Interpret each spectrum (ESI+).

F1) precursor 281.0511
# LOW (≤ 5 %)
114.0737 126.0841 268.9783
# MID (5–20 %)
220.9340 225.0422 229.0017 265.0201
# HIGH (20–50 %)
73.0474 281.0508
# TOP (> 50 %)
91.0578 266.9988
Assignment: Likely siloxane background ion. Estimated probability 0.95. Elutes at 8.9 min.

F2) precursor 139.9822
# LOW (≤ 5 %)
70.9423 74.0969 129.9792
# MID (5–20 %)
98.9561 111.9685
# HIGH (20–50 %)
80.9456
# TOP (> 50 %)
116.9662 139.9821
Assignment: Likely inorganic or metal-containing ion. Estimated probability 0.80. Elutes at 9.2 min.

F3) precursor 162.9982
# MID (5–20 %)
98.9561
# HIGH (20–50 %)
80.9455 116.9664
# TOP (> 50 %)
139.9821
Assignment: Likely inorganic or metal-containing ion. Estimated probability 0.80. Elutes at 9.6 min.

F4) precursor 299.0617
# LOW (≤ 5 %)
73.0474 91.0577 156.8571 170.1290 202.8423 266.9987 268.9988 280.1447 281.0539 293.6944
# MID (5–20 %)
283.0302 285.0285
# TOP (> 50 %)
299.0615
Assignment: Likely metal adduct ion. Estimated probability 0.52. Elutes at 9.7 min.

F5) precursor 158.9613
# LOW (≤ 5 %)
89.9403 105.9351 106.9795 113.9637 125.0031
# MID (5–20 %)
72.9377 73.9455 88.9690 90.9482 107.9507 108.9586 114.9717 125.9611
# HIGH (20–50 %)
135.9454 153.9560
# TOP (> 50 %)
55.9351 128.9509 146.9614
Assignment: Likely inorganic or metal-containing ion. Estimated probability 0.80. Elutes at 9.2 min.

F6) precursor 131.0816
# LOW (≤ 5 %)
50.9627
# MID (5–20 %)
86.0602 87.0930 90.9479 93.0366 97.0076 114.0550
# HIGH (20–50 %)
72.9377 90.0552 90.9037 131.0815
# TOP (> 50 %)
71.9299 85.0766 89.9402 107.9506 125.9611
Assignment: C5H11N2O2+; most likely C5H10N2O2 as [M+H]+. No structure assigned. Much of the strong signal is not assigned to this ion. Elutes at 9.9 min.

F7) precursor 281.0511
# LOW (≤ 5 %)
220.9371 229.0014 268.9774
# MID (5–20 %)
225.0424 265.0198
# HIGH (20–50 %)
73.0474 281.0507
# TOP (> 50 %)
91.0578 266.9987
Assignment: Likely siloxane background ion. Estimated probability 0.95. Elutes at 9.8 min.

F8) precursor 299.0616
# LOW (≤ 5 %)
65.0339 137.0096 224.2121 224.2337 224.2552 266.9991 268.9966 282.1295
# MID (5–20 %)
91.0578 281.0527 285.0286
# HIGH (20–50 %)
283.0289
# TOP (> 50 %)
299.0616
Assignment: Likely metal adduct ion. Estimated probability 0.52. Elutes at 9.2 min.

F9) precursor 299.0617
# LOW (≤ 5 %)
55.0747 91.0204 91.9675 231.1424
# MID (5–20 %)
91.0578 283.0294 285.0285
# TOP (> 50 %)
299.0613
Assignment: Best ion formula, uncertain: C12H16N2O3PS+. A better scan would help confirm this. Elutes at 8.9 min.

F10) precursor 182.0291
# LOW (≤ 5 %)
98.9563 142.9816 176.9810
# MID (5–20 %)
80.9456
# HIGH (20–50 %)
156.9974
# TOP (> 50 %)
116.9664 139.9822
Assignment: Likely inorganic or metal-containing ion. Estimated probability 0.80. Elutes at 10.0 min.

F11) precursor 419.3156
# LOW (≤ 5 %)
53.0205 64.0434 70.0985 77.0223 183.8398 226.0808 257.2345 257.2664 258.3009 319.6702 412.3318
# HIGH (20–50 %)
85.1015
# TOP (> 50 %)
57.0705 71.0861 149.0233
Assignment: C26H43O4+; most likely C26H42O4 as [M+H]+. No structure assigned. Likely class: Benzene and substituted derivatives. Estimated probability 0.96. Elutes at 9.2 min.
Possible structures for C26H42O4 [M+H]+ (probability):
0.30 Diisononyl phthalate, CC(C)CCCCCCOC(=O)c1ccccc1C(=O)OCCCCCCC(C)C
0.05 Bis(3,5,5-trimethylhexyl) phthalate, CC(CCOC(=O)c1ccccc1C(=O)OCCC(C)CC(C)(C)C)CC(C)(C)C
0.03 bis(2,4-dimethylheptyl) benzene-1,2-dicarboxylate, CCCC(C)CC(C)COC(=O)c1ccccc1C(=O)OCC(C)CC(C)CCC
0.62 none of these
Peak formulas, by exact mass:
m/z 149.0233 C8H5O3+
m/z 85.1015 C6H13+
m/z 71.0861 C5H11+
m/z 57.0705 C4H9+

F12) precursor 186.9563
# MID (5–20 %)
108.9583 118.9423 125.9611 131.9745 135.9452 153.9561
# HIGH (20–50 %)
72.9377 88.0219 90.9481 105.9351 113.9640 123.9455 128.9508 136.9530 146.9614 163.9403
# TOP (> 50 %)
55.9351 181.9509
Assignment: Likely inorganic or metal-containing ion. Estimated probability 0.80. Elutes at 9.0 min.

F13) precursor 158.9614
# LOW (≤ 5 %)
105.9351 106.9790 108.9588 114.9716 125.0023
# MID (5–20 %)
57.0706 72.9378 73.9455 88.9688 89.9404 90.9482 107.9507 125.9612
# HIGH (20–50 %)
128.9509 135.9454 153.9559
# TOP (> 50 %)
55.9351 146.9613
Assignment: Likely inorganic or metal-containing ion. Estimated probability 0.80. Elutes at 9.6 min.

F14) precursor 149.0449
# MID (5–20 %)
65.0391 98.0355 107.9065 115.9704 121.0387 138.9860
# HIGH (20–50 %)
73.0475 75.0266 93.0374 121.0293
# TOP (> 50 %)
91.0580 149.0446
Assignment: Not annotated. Elutes at 9.9 min.

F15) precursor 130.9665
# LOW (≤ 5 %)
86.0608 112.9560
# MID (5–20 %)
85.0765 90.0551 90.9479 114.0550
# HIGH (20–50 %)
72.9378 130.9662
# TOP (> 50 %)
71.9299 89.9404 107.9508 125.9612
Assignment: Likely inorganic or metal-containing ion. Estimated probability 0.80. Elutes at 9.1 min.

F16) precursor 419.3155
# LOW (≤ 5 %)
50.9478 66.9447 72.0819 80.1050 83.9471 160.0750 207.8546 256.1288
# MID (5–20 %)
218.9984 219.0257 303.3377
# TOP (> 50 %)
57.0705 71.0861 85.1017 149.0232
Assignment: C26H43O4+; most likely C26H42O4 as [M+H]+. No structure assigned. Likely class: Benzene and substituted derivatives. Estimated probability 0.95. Elutes at 9.8 min.
Possible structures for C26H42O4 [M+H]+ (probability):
0.30 Diisononyl phthalate, CC(C)CCCCCCOC(=O)c1ccccc1C(=O)OCCCCCCC(C)C
0.05 Bis(3,5,5-trimethylhexyl) phthalate, CC(CCOC(=O)c1ccccc1C(=O)OCCC(C)CC(C)(C)C)CC(C)(C)C
0.03 bis(2,4-dimethylheptyl) benzene-1,2-dicarboxylate, CCCC(C)CC(C)COC(=O)c1ccccc1C(=O)OCC(C)CC(C)CCC
0.62 none of these
Peak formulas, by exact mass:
m/z 149.0232 C8H5O3+
m/z 85.1017 C6H13+
m/z 71.0861 C5H11+
m/z 57.0705 C4H9+

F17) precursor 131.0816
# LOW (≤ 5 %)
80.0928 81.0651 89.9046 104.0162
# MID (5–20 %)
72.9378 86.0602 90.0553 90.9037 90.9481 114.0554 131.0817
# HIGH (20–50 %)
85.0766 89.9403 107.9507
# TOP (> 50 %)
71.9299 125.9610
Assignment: C5H11N2O2+; most likely C5H10N2O2 as [M+H]+. No structure assigned. Much of the strong signal is not assigned to this ion. Elutes at 9.5 min.

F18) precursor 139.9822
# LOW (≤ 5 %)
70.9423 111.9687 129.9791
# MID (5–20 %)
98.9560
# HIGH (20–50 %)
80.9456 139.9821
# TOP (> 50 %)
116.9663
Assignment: Likely inorganic or metal-containing ion. Estimated probability 0.80. Elutes at 10.0 min.

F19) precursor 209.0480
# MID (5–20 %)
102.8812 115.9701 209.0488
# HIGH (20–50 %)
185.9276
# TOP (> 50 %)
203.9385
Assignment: Likely inorganic or metal-containing ion. A better scan would help confirm this. Estimated probability 0.78. Elutes at 9.5 min.

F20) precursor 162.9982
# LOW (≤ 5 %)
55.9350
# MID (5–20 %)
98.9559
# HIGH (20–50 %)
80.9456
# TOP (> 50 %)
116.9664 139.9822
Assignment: Likely inorganic or metal-containing ion. Estimated probability 0.80. Elutes at 8.9 min.

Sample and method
MS platform: Q Exactive HF
Sample: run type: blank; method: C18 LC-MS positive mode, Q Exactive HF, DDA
Title: Botrytis-Bacillus - Interaction
MassIVE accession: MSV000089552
